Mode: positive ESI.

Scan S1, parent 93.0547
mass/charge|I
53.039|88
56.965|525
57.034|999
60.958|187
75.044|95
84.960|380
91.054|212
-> Tentatively Glycerol, OCC(O)CO (C3H8O3, [M+H]+). Much of the strong signal is not assigned to this ion. Retention time: 1.7 min.

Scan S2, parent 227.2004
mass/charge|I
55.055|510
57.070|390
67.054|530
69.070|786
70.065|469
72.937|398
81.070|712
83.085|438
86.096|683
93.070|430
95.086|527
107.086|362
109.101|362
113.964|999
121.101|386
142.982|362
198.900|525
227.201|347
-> Fragments with one fitting formula: 109.101 C8H13+, 95.086 C7H11+, 83.085 C6H11+, 81.070 C6H9+, 69.070 C5H9+, 67.054 C5H7+, 57.070 C4H9+, 55.055 C4H7+. No formula scored well. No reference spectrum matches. Retention time: 1.7 min.

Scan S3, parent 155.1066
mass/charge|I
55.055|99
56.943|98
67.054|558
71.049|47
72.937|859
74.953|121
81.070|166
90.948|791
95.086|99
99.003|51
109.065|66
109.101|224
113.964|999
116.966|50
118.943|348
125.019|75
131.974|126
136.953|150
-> C9H15O2+; most likely C9H14O2 as [M+H]+. No structure assigned. Much of the strong signal is not assigned to this ion. Retention time: 1.7 min.

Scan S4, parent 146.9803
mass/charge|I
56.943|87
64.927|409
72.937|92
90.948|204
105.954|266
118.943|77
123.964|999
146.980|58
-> Reads as inorganic or metal-containing ion. Estimated probability 0.80. Retention time: 1.7 min.

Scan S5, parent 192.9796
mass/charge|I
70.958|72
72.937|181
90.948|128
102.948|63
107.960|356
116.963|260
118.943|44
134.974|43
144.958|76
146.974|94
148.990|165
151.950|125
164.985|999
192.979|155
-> Reads as inorganic or metal-containing ion. Estimated probability 0.80. Retention time: 1.7 min.

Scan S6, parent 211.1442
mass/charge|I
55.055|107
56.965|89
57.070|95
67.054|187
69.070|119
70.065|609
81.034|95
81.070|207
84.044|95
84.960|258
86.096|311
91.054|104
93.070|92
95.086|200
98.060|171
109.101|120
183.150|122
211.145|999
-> [M+H]+ of C11H18N2O2; a weak lead is Cyclo(proline-leucine), CC(C)CC1NC(=O)C2CCCN2C1=O or something close to it. Likely class: Carboxylic acids and derivatives. Estimated probability 0.56. Retention time: 1.7 min.
Ranked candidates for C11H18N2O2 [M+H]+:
0.56 Cyclo(proline-leucine), CC(C)CC1NC(=O)C2CCCN2C1=O
0.44 none of these
Peak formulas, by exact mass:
211.145 precursor
183.150 C10H19N2O+
109.101 C8H13+
98.060 C5H8NO+
95.086 C7H11+
93.070 C7H9+
91.054 C7H7+
86.096 C5H12N+
84.044 C4H6NO+
81.070 C6H9+
81.034 C5H5O+
70.065 C4H8N+
69.070 C5H9+
67.054 C5H7+
57.070 C4H9+
55.055 C4H7+

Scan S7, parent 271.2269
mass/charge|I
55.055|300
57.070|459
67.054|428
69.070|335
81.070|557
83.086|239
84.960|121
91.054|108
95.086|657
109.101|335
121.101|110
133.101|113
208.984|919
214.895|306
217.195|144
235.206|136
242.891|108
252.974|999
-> Ion formula probably C16H31O3+. Estimated probability 0.78. Retention time: 1.8 min.
Peak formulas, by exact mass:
235.206 C16H27O+
217.195 C16H25+
133.101 C10H13+
121.101 C9H13+
109.101 C8H13+
95.086 C7H11+
91.054 C7H7+
83.086 C6H11+
81.070 C6H9+
69.070 C5H9+
67.054 C5H7+
57.070 C4H9+
55.055 C4H7+

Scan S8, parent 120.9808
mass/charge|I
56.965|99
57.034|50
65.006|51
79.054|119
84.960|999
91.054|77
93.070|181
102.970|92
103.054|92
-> Reads as inorganic or metal-containing ion. Estimated probability 0.80. Retention time: 1.8 min.

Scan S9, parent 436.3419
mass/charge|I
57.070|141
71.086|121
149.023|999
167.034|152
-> C26H46NO4+; most likely C26H42O4 as [M+NH4]+. No structure assigned. Likely class: Benzene and substituted derivatives. Estimated probability 0.92. Retention time: 1.8 min.
Ranked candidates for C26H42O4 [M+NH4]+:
0.11 Dinonyl phthalate, CCCCCCCCCOC(=O)c1ccccc1C(=O)OCCCCCCCCC
0.05 Octyl decyl phthalate, CCCCCCCCCCOC(=O)c1ccccc1C(=O)OCCCCCCCC
0.04 1-O-heptyl 2-O-undecyl benzene-1,2-dicarboxylate, CCCCCCCCCCCOC(=O)c1ccccc1C(=O)OCCCCCCC
0.03 bis(2-ethylheptyl) benzene-1,2-dicarboxylate, CCCCCC(CC)COC(=O)c1ccccc1C(=O)OCC(CC)CCCCC
0.77 none of these
Peak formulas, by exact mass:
167.034 C8H7O4+
149.023 C8H5O3+
71.086 C5H11+
57.070 C4H9+

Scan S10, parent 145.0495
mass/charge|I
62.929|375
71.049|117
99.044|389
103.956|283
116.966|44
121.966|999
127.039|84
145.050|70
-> Composition C6H9O4+; not identified further. Much of the strong signal is not assigned to this ion. Retention time: 1.8 min.

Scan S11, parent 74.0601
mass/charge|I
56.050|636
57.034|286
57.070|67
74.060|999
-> Tentatively Aminoacetone, CC(=O)CN (C3H7NO, [M+H]+). Estimated probability 0.52. Retention time: 1.8 min.
Ranked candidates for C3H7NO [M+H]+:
0.52 Aminoacetone, CC(=O)CN
0.48 none of these
Peak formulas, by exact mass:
74.060 precursor
57.034 C3H5O+
56.050 C3H6N+

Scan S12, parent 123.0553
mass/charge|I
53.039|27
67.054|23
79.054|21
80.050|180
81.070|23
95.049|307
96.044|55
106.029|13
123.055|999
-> Composition C6H7N2O+; not identified further. Retention time: 1.8 min.

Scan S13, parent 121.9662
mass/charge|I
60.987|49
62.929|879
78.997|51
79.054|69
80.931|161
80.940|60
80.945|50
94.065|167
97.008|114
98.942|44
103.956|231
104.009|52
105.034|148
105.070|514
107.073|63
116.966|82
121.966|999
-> Mass differences fit H2O to 103.956. No formula scored well. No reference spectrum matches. Retention time: 1.8 min.

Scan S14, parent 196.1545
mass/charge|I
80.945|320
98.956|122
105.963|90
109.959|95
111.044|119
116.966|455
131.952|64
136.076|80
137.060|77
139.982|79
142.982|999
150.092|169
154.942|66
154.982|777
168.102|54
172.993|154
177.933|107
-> Ion formula probably C8H22NO4+. The call may need more than this one scan. Much of the strong signal is not assigned to this ion. Retention time: 1.8 min.

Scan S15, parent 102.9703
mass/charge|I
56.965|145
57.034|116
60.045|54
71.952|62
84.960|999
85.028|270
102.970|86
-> Reads as inorganic or metal-containing ion. This scan alone may not settle the call. Estimated probability 0.78. Retention time: 1.8 min.

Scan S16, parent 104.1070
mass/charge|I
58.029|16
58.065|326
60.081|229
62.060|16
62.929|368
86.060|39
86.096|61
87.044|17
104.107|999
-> Composition C5H14NO+; not identified further. Likely class: Organonitrogen compounds. Estimated probability 1.00. Retention time: 1.8 min.
Peak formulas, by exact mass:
104.107 precursor
86.096 C5H12N+
62.060 C2H8NO+
60.081 C3H10N+
58.065 C3H8N+

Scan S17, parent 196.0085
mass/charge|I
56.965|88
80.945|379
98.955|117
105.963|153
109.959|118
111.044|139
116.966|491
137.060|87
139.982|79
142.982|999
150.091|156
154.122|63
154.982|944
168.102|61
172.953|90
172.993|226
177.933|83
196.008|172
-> Reads as inorganic or metal-containing ion. Estimated probability 0.80. Retention time: 1.8 min.

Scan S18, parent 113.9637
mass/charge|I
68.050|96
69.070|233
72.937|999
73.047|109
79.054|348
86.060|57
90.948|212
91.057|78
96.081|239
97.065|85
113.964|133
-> Reads as iron adduct ion (FeC2H4NO+). Estimated probability 0.97. Retention time: 1.9 min.

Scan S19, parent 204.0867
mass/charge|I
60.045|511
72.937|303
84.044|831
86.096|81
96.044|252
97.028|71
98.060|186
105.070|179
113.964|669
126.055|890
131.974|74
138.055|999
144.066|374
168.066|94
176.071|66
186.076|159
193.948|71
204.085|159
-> Likely N-acetylglucosamine, CC(=O)NC1C(O)OC(CO)C(O)C1O or a close isomer (C8H15NO6, [M+H-H2O]+). Likely class: Organooxygen compounds. Estimated probability 0.73. Retention time: 1.9 min.
Ranked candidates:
0.28 N-acetylglucosamine, CC(=O)NC1C(O)OC(CO)C(O)C1O as [M+H-H2O]+
0.10 N-Acetyl-glucopyranosylamine, CC(=O)NC1OC(CO)C(O)C(O)C1O as [M+H-H2O]+
0.04 CC1=NC2C(O1)OC(CO)C(O)C2O as [M+H]+
0.58 none of these
Peak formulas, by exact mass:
204.085 precursor
186.076 C8H12NO4+
168.066 C8H10NO3+
144.066 C6H10NO3+
138.055 C7H8NO2+
126.055 C6H8NO2+
98.060 C5H8NO+
97.028 C5H5O2+
96.044 C5H6NO+
86.096 C5H12N+
84.044 C4H6NO+
60.045 C2H6NO+

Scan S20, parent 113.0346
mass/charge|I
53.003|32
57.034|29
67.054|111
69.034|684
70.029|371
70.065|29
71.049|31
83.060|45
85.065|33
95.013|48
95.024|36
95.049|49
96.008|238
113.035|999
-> Composition C4H5N2O2+; not identified further. Retention time: 1.9 min.

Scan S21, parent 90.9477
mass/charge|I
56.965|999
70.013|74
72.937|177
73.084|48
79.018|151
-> Mass differences fit H2O to 72.937. No formula scored well. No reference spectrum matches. Retention time: 1.9 min.

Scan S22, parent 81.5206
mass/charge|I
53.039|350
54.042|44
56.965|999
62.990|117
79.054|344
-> No formula scored well. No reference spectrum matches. Retention time: 1.9 min.

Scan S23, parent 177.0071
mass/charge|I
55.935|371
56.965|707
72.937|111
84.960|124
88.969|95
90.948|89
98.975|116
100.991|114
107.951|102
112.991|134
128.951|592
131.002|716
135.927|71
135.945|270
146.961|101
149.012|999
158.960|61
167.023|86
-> Reads as inorganic or metal-containing ion. Estimated probability 0.80. Retention time: 1.9 min.

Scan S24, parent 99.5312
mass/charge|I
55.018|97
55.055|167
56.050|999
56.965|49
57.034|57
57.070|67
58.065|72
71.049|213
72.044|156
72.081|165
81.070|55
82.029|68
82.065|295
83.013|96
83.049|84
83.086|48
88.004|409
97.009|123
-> No formula scored well. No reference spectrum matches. Retention time: 1.9 min.

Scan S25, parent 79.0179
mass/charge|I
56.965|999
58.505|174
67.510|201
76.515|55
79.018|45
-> Ion formula probably C5H3O+. May be an in-source fragment. Much of the strong signal is not assigned to this ion. Retention time: 1.9 min.

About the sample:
Acquired on: Q Exactive
Method: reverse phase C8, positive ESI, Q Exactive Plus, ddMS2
Run type: blank
Data set: Mice GIMap Large-Intestine Positive
